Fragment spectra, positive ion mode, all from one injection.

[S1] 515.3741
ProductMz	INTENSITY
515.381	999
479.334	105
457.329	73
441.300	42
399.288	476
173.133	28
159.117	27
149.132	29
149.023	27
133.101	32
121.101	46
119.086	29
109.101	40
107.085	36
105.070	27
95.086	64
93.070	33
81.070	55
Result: By mass alone: 173.133 C13H17+, 159.117 C12H15+, 149.132 C11H17+, 133.101 C10H13+, 121.101 C9H13+, 119.086 C9H11+, 109.101 C8H13+, 107.085 C8H11+, 105.070 C8H9+, 95.086 C7H11+, 93.070 C7H9+, 81.070 C6H9+. It comes off at 6.8 min.

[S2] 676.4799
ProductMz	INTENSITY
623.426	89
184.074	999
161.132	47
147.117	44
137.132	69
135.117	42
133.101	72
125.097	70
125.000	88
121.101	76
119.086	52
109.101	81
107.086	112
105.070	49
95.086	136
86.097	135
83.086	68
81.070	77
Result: Candidate ion formulas, none certain: C39H66NO8+ 0.73. Assuming C39H66NO8+: main product ions: 161.132 C12H17+, 147.117 C11H15+, 137.132 C10H17+, 135.117 C10H15+, 133.101 C10H13+, 125.097 C8H13O+, 121.101 C9H13+, 119.086 C9H11+, 109.101 C8H13+, 107.086 C8H11+, 105.070 C8H9+, 95.086 C7H11+, 86.097 C5H12N+, 83.086 C6H11+, 81.070 C6H9+. It comes off at 6.8 min.

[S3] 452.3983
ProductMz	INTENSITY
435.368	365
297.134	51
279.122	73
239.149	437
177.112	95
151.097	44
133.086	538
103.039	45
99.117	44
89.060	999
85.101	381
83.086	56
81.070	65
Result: By mass alone: 133.086 C6H13O3+, 89.060 C4H9O2+, 85.101 C6H13+, 83.086 C6H11+, 81.070 C6H9+. Possible markers: 133.086 (polyethylene glycol unit), 89.060 (polyethylene glycol unit). It comes off at 6.8 min.

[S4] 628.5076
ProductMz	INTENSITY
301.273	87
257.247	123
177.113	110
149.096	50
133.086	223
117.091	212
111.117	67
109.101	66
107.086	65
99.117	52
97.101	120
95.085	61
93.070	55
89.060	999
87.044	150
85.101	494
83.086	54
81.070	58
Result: By mass alone: 133.086 C6H13O3+, 117.091 C6H13O2+, 111.117 C8H15+, 109.101 C8H13+, 107.086 C8H11+, 99.117 C7H15+, 97.101 C7H13+, 95.085 C7H11+, 93.070 C7H9+, 89.060 C4H9O2+, 87.044 C4H7O2+, 85.101 C6H13+, 83.086 C6H11+, 81.070 C6H9+. Possible markers: 133.086 (polyethylene glycol unit), 89.060 (polyethylene glycol unit). It comes off at 7.0 min.

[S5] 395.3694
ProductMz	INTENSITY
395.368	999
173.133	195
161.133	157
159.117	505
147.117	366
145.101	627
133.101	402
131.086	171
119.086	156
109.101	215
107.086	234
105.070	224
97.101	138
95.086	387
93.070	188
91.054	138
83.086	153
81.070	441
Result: Ion formula probably C29H47+. (p = 0.88). It comes off at 7.0 min.
Assigned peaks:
- 81.070 C6H9+
- 83.086 C6H11+
- 91.054 C7H7+
- 93.070 C7H9+
- 95.086 C7H11+
- 97.101 C7H13+
- 105.070 C8H9+
- 107.086 C8H11+
- 109.101 C8H13+
- 119.086 C9H11+
- 131.086 C10H11+
- 133.101 C10H13+
- 145.101 C11H13+
- 147.117 C11H15+
- 159.117 C12H15+
- 161.133 C12H17+
- 173.133 C13H17+
- 395.368 C29H47+ (precursor)
Candidates, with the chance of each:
- Ikshusterol, CCC(CCC(C)C1CCC2C3C(O)C=C4CC(O)CCC4(C)C3CCC12C)C(C)C as [M+H-2H2O]+ (19%)
- Stigmast-4-ene-3,6-diol, CCC(CCC(C)C1CCC2C3CC(O)C4=CC(O)CCC4(C)C3CCC12C)C(C)C as [M+H-2H2O]+ (4%)
- CCC(CCC(C)C1CCC2C3C=CC4=CC=CCC4(C)C3CCC12C)C(C)C as [M+H]+ (4%)
- none of these (73%)

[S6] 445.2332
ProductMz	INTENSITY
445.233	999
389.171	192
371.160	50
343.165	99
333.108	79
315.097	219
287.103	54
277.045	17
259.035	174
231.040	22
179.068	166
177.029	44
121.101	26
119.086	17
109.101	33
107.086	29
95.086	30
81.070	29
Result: Tentatively dibutyl 2-dibutoxyphosphorylbutanedioate, CCCCOC(=O)CC(C(=O)OCCCC)P(=O)(OCCCC)OCCCC (C20H39O7P, [M+Na]+). (p = 0.52). It comes off at 6.7 min.
Assigned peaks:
- 81.070 C6H9+
- 95.086 C7H11+
- 107.086 C8H11+
- 109.101 C8H13+
- 119.086 C9H11+
- 121.101 C9H13+
- 177.029 C4H11NaO4P+
- 179.068 C8H12NaO3+
- 231.040 C7H13NaO5P+
- 259.035 C8H13NaO6P+
- 277.045 C8H15NaO7P+
- 287.103 C11H21NaO5P+
- 315.097 C12H21NaO6P+
- 333.108 C12H23NaO7P+
- 343.165 C15H29NaO5P+
- 371.160 C16H29NaO6P+
- 389.171 C16H31NaO7P+
- 445.233 C20H39NaO7P+ (precursor)
Candidates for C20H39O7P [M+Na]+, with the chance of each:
- dibutyl 2-dibutoxyphosphorylbutanedioate, CCCCOC(=O)CC(C(=O)OCCCC)P(=O)(OCCCC)OCCCC (52%)
- CC(C)COC(=O)CC(C(=O)OCC(C)C)P(=O)(OCC(C)C)OCC(C)C (in silico) (6%)
- none of these (42%)

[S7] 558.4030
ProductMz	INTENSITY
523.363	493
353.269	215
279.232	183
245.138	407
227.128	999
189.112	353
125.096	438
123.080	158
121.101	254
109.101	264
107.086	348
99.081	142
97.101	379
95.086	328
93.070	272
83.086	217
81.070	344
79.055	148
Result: Ion formula probably C30H56NO8+. It comes off at 6.8 min.
Assigned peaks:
- 79.055 C6H7+
- 81.070 C6H9+
- 83.086 C6H11+
- 93.070 C7H9+
- 95.086 C7H11+
- 97.101 C7H13+
- 99.081 C6H11O+
- 107.086 C8H11+
- 109.101 C8H13+
- 121.101 C9H13+
- 123.080 C8H11O+
- 125.096 C8H13O+
- 189.112 C9H17O4+
- 227.128 C12H19O4+
- 245.138 C12H21O5+
- 279.232 C18H31O2+
- 353.269 C21H37O4+
- 523.363 C30H51O7+

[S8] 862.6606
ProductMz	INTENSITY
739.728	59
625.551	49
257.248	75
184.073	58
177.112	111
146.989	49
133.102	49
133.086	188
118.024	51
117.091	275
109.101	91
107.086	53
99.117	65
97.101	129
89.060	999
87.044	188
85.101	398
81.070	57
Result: By mass alone: 117.091 C6H13O2+, 109.101 C8H13+, 107.086 C8H11+, 99.117 C7H15+, 97.101 C7H13+, 89.060 C4H9O2+, 87.044 C4H7O2+, 85.101 C6H13+, 81.070 C6H9+. Possible markers: 89.060 (polyethylene glycol unit). It comes off at 7.1 min.

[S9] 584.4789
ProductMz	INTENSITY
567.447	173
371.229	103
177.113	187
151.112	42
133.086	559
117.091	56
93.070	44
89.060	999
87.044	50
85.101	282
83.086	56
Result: By mass alone: 133.086 C6H13O3+, 117.091 C6H13O2+, 89.060 C4H9O2+, 87.044 C4H7O2+, 85.101 C6H13+, 83.086 C6H11+. Possible markers: 133.086 (polyethylene glycol unit), 89.060 (polyethylene glycol unit). It comes off at 6.8 min.

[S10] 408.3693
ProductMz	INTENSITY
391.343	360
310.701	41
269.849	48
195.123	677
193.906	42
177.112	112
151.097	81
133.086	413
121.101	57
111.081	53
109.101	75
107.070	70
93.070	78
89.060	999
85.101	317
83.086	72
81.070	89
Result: [M+NH4]+ of C22H46O5; a weak lead is 2-[2-[2-(2-tetradecoxyethoxy)ethoxy]ethoxy]ethanol, CCCCCCCCCCCCCCOCCOCCOCCOCCO or something close to it. (p = 0.67). It comes off at 6.9 min.
Assigned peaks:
- 81.070 C6H9+
- 83.086 C6H11+
- 85.101 C6H13+
- 93.070 C7H9+
- 107.070 C4H11O3+
- 109.101 C8H13+
- 111.081 C7H11O+
- 121.101 C9H13+
- 151.097 C6H15O4+
- 195.123 C8H19O5+
- 391.343 C22H47O5+
Candidates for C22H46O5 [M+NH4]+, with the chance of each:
- 2-[2-[2-(2-tetradecoxyethoxy)ethoxy]ethoxy]ethanol, CCCCCCCCCCCCCCOCCOCCOCCOCCO (67%)
- none of these (33%)

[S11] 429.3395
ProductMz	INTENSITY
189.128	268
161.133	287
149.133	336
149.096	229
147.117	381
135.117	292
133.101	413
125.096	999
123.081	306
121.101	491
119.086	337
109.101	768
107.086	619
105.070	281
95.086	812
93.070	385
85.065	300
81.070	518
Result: By mass alone: 161.133 C12H17+, 149.133 C11H17+, 147.117 C11H15+, 135.117 C10H15+, 133.101 C10H13+, 125.096 C8H13O+, 123.081 C8H11O+, 121.101 C9H13+, 119.086 C9H11+, 109.101 C8H13+, 107.086 C8H11+, 105.070 C8H9+, 95.086 C7H11+, 93.070 C7H9+, 85.065 C5H9O+, 81.070 C6H9+. Candidate ion formulas, none certain: C25H49O3S+ 0.44. It comes off at 6.9 min.

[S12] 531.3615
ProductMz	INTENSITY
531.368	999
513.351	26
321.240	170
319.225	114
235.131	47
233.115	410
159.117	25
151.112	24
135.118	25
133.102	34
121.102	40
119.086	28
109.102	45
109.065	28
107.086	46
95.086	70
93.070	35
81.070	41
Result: By mass alone: 159.117 C12H15+, 151.112 C10H15O+, 135.118 C10H15+, 133.102 C10H13+, 121.102 C9H13+, 119.086 C9H11+, 109.102 C8H13+, 109.065 C7H9O+, 107.086 C8H11+, 95.086 C7H11+, 93.070 C7H9+, 81.070 C6H9+. It comes off at 7.1 min.

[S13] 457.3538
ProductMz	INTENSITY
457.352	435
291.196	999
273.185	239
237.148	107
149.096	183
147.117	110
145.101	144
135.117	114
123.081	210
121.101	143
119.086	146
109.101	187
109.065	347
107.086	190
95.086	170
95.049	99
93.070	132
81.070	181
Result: By mass alone: 149.096 C10H13O+, 147.117 C11H15+, 145.101 C11H13+, 135.117 C10H15+, 123.081 C8H11O+, 121.101 C9H13+, 119.086 C9H11+, 109.101 C8H13+, 109.065 C7H9O+, 107.086 C8H11+, 95.086 C7H11+, 95.049 C6H7O+, 93.070 C7H9+, 81.070 C6H9+. Candidate ion formulas, none certain: C26H49O6+ 0.41. It comes off at 7.0 min.

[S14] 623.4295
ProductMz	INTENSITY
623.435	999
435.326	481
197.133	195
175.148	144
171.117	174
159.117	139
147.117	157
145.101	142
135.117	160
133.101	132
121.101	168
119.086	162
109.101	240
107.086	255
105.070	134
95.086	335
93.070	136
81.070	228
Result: Ion formula probably C39H59O6+. (p = 0.58). It comes off at 6.9 min.
Assigned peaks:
- 81.070 C6H9+
- 93.070 C7H9+
- 95.086 C7H11+
- 105.070 C8H9+
- 107.086 C8H11+
- 109.101 C8H13+
- 119.086 C9H11+
- 121.101 C9H13+
- 133.101 C10H13+
- 135.117 C10H15+
- 145.101 C11H13+
- 147.117 C11H15+
- 159.117 C12H15+
- 171.117 C13H15+
- 175.148 C13H19+
- 197.133 C15H17+
- 435.326 C30H43O2+
- 623.435 C39H59O6+ (precursor)

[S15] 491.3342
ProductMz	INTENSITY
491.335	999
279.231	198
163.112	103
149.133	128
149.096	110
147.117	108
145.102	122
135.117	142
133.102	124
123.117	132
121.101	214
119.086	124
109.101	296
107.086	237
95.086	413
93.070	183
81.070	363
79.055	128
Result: By mass alone: 163.112 C11H15O+, 149.133 C11H17+, 149.096 C10H13O+, 147.117 C11H15+, 145.102 C11H13+, 135.117 C10H15+, 133.102 C10H13+, 123.117 C9H15+, 121.101 C9H13+, 119.086 C9H11+, 109.101 C8H13+, 107.086 C8H11+, 95.086 C7H11+, 93.070 C7H9+, 81.070 C6H9+, 79.055 C6H7+. Candidate ion formulas, none certain: C24H47N2O8+ 0.20; C25H51N2O3S2+ 0.16. It comes off at 6.9 min.

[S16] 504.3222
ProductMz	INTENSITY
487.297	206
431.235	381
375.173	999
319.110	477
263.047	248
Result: Tentatively CC(C)(C)c1cc2c(c(C(C)(C)C)c1)OP(=O)(O)Oc1c(cc(C(C)(C)C)cc1C(C)(C)C)C2 (C29H43O4P, [M+NH4]+). (p = 0.62). It comes off at 7.0 min.
Assigned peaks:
- 263.047 C13H12O4P+
- 319.110 C17H20O4P+
- 375.173 C21H28O4P+
- 431.235 C25H36O4P+
- 487.297 C29H44O4P+
Candidates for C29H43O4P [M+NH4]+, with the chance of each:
- CC(C)(C)c1cc2c(c(C(C)(C)C)c1)OP(=O)(O)Oc1c(cc(C(C)(C)C)cc1C(C)(C)C)C2 (62%)
- none of these (38%)

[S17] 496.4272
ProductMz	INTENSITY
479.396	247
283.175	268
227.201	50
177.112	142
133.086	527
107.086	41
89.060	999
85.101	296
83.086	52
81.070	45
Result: By mass alone: 133.086 C6H13O3+, 89.060 C4H9O2+, 85.101 C6H13+, 83.086 C6H11+. Possible markers: 133.086 (polyethylene glycol unit), 89.060 (polyethylene glycol unit). It comes off at 6.8 min.

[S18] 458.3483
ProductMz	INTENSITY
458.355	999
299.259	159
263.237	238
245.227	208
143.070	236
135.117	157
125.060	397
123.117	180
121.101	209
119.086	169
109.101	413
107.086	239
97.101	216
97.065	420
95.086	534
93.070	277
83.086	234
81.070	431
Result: Candidate ion formulas, none certain: C25H48NO6+ 0.88. Assuming C25H48NO6+: peaks explained: 299.259 C18H35O3+, 263.237 C18H31O+, 245.227 C18H29+, 143.070 C7H11O3+, 135.117 C10H15+, 125.060 C7H9O2+, 123.117 C9H15+, 121.101 C9H13+, 119.086 C9H11+, 109.101 C8H13+, 107.086 C8H11+, 97.101 C7H13+, 97.065 C6H9O+, 95.086 C7H11+, 93.070 C7H9+, 83.086 C6H11+, 81.070 C6H9+. It comes off at 6.9 min.

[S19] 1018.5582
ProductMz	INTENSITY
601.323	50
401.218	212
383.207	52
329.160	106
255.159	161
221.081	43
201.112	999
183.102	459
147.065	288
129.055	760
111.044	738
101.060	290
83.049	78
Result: C50H84NO20+; most likely C50H80O20 as [M+NH4]+. No structure assigned. (p = 0.86). It comes off at 6.9 min.
Assigned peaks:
- 83.049 C5H7O+
- 101.060 C5H9O2+
- 111.044 C6H7O2+
- 129.055 C6H9O3+
- 147.065 C6H11O4+
- 183.102 C10H15O3+
- 201.112 C10H17O4+
- 221.081 C12H13O4+
- 255.159 C14H23O4+
- 329.160 C16H25O7+
- 383.207 C20H31O7+
- 401.218 C20H33O8+
- 601.323 C30H49O12+
Candidates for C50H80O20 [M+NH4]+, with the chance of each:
- O=C1CCCCC(=O)OCCCCOC(=O)CCCCC(=O)OCCCCOC(=O)CCCCC(=O)OCCCCOC(=O)CCCCC(=O)OCCCCOC(=O)CCCCC(=O)OCCCCO1 (25%)
- none of these (75%)

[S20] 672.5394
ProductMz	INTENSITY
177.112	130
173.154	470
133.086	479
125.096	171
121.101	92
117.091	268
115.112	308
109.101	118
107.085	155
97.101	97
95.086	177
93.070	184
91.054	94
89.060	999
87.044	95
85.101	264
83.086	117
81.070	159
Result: Ion formula probably C38H74NO8+. This spectrum alone may not be enough to confirm it. (p = 0.64). It comes off at 6.8 min.
Assigned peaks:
- 81.070 C6H9+
- 83.086 C6H11+
- 85.101 C6H13+
- 87.044 C4H7O2+
- 91.054 C7H7+
- 93.070 C7H9+
- 95.086 C7H11+
- 97.101 C7H13+
- 107.085 C8H11+
- 109.101 C8H13+
- 115.112 C7H15O+
- 117.091 C6H13O2+
- 121.101 C9H13+
- 125.096 C8H13O+
- 173.154 C10H21O2+
Candidates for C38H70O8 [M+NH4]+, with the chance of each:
- CCCCCCCCCCCCCCCCCCc1ccc(OCCOCCOCCOCCOCCOCCOCCO)cc1 (12%)
- none of these (88%)

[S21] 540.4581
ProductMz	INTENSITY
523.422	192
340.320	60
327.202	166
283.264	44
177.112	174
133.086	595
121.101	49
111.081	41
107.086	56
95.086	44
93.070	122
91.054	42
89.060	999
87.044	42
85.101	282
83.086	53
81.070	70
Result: By mass alone: 133.086 C6H13O3+, 107.086 C8H11+, 93.070 C7H9+, 89.060 C4H9O2+, 85.101 C6H13+, 83.086 C6H11+, 81.070 C6H9+. Possible markers: 133.086 (polyethylene glycol unit), 89.060 (polyethylene glycol unit). It comes off at 6.8 min.

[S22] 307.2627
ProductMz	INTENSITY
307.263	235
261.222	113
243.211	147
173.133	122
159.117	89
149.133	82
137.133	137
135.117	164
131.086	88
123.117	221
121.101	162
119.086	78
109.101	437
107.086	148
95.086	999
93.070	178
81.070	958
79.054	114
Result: C20H35O2+; most likely C20H34O2 as [M+H]+. No structure assigned. (p = 0.97). It comes off at 7.0 min.
Assigned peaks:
- 79.054 C6H7+
- 81.070 C6H9+
- 93.070 C7H9+
- 95.086 C7H11+
- 107.086 C8H11+
- 109.101 C8H13+
- 119.086 C9H11+
- 121.101 C9H13+
- 123.117 C9H15+
- 131.086 C10H11+
- 135.117 C10H15+
- 137.133 C10H17+
- 149.133 C11H17+
- 159.117 C12H15+
- 243.211 C18H27+
- 261.222 C18H29O+
- 307.263 C20H35O2+ (precursor)

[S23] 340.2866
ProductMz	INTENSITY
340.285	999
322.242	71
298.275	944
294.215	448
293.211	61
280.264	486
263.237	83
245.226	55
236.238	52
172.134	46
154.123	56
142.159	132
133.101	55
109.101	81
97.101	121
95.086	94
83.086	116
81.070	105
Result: Ion formula probably C20H38NO3+. (p = 0.79). It comes off at 6.8 min.
Assigned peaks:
- 81.070 C6H9+
- 83.086 C6H11+
- 95.086 C7H11+
- 97.101 C7H13+
- 109.101 C8H13+
- 133.101 C10H13+
- 142.159 C9H20N+
- 154.123 C9H16NO+
- 172.134 C9H18NO2+
- 236.238 C16H30N+
- 245.226 C18H29+
- 263.237 C18H31O+
- 280.264 C18H34NO+
- 298.275 C18H36NO2+
- 340.285 C20H38NO3+ (precursor)

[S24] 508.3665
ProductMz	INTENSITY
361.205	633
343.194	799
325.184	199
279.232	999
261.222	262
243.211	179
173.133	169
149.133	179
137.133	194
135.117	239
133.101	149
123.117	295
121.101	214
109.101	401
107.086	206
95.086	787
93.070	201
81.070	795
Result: C26H54NO6S+; most likely C26H50O6S as [M+NH4]+. No structure assigned. (p = 0.81). It comes off at 6.9 min.
Assigned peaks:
- 81.070 C6H9+
- 93.070 C7H9+
- 95.086 C7H11+
- 107.086 C8H11+
- 109.101 C8H13+
- 121.101 C9H13+
- 123.117 C9H15+
- 133.101 C10H13+
- 135.117 C10H15+
- 137.133 C10H17+
- 149.133 C11H17+
- 173.133 C13H17+
- 243.211 C18H27+
- 261.222 C18H29O+
- 279.232 C18H31O2+

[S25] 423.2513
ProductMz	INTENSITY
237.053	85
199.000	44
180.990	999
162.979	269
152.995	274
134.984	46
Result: Tentatively dibutyl 2-dibutoxyphosphorylbutanedioate, CCCCOC(=O)CC(C(=O)OCCCC)P(=O)(OCCCC)OCCCC (C20H39O7P, [M+H]+). (p = 0.64). It comes off at 6.7 min.
Assigned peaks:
- 134.984 C3H4O4P+
- 152.995 C3H6O5P+
- 162.979 C4H4O5P+
- 180.990 C4H6O6P+
- 199.000 C4H8O7P+
- 237.053 C8H14O6P+
Candidates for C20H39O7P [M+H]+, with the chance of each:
- dibutyl 2-dibutoxyphosphorylbutanedioate, CCCCOC(=O)CC(C(=O)OCCCC)P(=O)(OCCCC)OCCCC (64%)
- none of these (36%)

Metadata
Species named by the depositors: Homo sapiens
MS platform: Q Exactive
This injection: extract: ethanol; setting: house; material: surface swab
Title: Homechem LCMS data
Repository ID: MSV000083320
